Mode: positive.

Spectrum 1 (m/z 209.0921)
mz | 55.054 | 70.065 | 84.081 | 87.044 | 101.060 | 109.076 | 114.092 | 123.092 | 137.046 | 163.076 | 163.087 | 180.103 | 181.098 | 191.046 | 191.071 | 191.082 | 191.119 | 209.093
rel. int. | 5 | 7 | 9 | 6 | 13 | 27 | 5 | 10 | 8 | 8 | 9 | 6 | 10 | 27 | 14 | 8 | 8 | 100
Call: Ion C10H13N2O3+, likely [M+H]+ of C10H12N2O3; structure open. Confidence 0.82. CE 30.
Fragment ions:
- 209.093 = C10H13N2O3+ (precursor)
- 191.082 = C10H11N2O2+
- 181.098 = C9H13N2O2+
- 163.087 = C9H11N2O+
- 123.092 = C7H11N2+
- 109.076 = C6H9N2+
- 101.060 = C5H9O2+
- 87.044 = C4H7O2+
- 84.081 = C5H10N+
- 70.065 = C4H8N+
- 55.054 = C4H7+

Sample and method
Instrument: Thermo Orbitrap Exploris 480
Clinical group: healthy control
Material: feces
Extract: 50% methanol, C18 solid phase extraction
Sample metadata: chromatography: Reversed phase; CORTECS UPLC T3 (50 x 2.1mm, 1.6um); sample source: Fecal sample
Title: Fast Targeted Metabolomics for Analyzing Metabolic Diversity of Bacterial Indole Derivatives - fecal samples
